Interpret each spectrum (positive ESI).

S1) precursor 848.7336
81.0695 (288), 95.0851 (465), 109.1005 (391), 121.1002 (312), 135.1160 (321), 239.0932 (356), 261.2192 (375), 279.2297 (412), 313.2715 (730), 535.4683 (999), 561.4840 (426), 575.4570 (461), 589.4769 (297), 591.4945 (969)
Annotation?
Ion formula probably C52H98NO7+. Eluted at 13.7 min. Energy setting: 27.
Peak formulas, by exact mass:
  m/z 81.0695 C6H9+
  m/z 95.0851 C7H11+
  m/z 109.1005 C8H13+
  m/z 121.1002 C9H13+
  m/z 135.1160 C10H15+
  m/z 239.0932 C15H13NO2+•
  m/z 261.2192 C18H29O+
  m/z 279.2297 C18H31O2+
  m/z 313.2715 C19H37O3+
  m/z 535.4683 C34H63O4+
  m/z 561.4840 C36H65O4+
  m/z 589.4769 C37H65O5+
  m/z 591.4945 C37H67O5+

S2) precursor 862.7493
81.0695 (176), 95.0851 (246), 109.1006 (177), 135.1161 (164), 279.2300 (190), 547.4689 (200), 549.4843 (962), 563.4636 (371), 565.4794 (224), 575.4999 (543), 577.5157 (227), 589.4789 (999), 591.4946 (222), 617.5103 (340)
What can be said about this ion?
Ion formula probably C53H100NO7+. Eluted at 13.7 min. Energy setting: 27.
Peak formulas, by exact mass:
  m/z 81.0695 C6H9+
  m/z 95.0851 C7H11+
  m/z 109.1006 C8H13+
  m/z 135.1161 C10H15+
  m/z 279.2300 C18H31O2+
  m/z 547.4689 C35H63O4+
  m/z 549.4843 C35H65O4+
  m/z 563.4636 C35H63O5+
  m/z 565.4794 C35H65O5+
  m/z 575.4999 C37H67O4+
  m/z 577.5157 C37H69O4+
  m/z 589.4789 C37H65O5+
  m/z 591.4946 C37H67O5+
  m/z 617.5103 C39H69O5+

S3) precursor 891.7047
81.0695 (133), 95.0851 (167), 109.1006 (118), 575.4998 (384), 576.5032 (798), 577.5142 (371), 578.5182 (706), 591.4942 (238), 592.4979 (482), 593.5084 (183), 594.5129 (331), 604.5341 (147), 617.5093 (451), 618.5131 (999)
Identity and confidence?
Ion formula probably C55H96NaO7+. The spectrum may be mixed. Eluted at 13.7 min. Energy setting: 27.
Peak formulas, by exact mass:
  m/z 81.0695 C6H9+
  m/z 95.0851 C7H11+
  m/z 109.1006 C8H13+

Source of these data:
Source: Helicoverpa armigera
Acquired on: Thermo Fusion Tribrid Orbitrap
Medium: artificial diet
Time: late response (48 h)
Material: whole larvae
Treatment: artificial diet (control)
Method: positive mode
Sample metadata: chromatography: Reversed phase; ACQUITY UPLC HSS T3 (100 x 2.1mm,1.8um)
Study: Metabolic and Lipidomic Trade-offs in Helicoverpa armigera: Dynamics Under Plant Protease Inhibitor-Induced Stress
